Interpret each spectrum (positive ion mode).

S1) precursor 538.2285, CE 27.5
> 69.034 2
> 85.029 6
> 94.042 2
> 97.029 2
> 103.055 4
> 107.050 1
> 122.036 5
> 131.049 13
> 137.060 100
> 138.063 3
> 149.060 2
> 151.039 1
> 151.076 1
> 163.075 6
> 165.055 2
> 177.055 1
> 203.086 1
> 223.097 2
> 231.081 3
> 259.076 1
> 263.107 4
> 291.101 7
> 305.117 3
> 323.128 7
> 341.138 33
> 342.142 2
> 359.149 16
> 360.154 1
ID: Tentatively Matairesinoside, COc1cc(CC2COC(=O)C2Cc2ccc(OC3OC(CO)C(O)C(O)C3O)c(OC)c2)ccc1O or a related isomer (C26H32O11, [M+NH4]+). Class: Lignan glycosides.
Annotated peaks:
  85.029 = C4H5O2+
  131.049 = C9H7O+
  137.060 = C8H9O2+
  163.075 = C10H11O2+
  291.101 = C19H15O3+
  341.138 = C20H21O5+ (loss of C6H15NO6)
  359.149 = C20H23O6+ (loss of C6H13NO5)
Ranked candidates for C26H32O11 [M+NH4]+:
  Matairesinoside, COc1cc(CC2COC(=O)C2Cc2ccc(OC3OC(CO)C(O)C(O)C3O)c(OC)c2)ccc1O: 52%
  Styraxlignolide d, COc1cc(CC2C(=O)OCC2Cc2ccc(OC3OC(CO)C(O)C(O)C3O)c(OC)c2)ccc1O: 8%
  not listed: 40%

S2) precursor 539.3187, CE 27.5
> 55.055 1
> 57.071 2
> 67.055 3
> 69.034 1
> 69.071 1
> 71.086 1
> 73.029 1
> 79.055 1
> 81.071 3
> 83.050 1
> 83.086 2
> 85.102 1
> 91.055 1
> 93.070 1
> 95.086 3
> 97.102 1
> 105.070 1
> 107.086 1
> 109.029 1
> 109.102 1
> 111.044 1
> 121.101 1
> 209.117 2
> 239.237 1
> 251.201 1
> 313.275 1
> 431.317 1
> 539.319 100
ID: By mass alone: 121.101 C9H13+, 111.044 C6H7O2+, 109.102 C8H13+, 109.029 C6H5O2+, 107.086 C8H11+, 105.070 C8H9+, 97.102 C7H13+, 95.086 C7H11+, 93.070 C7H9+, 83.086 C6H11+, 83.050 C5H7O+.

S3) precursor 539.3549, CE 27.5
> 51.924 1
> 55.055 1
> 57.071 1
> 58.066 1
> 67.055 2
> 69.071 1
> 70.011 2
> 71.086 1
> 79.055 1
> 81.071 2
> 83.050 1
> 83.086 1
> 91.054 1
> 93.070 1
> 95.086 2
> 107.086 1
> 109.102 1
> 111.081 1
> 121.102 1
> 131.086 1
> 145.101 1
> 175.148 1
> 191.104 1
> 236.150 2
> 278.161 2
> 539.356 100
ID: By mass alone: 145.101 C11H13+, 121.102 C9H13+, 111.081 C7H11O+, 109.102 C8H13+, 107.086 C8H11+, 95.086 C7H11+, 93.070 C7H9+, 91.054 C7H7+.

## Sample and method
Study organism: Callistemon rigidus
Instrument: Q Exactive
Data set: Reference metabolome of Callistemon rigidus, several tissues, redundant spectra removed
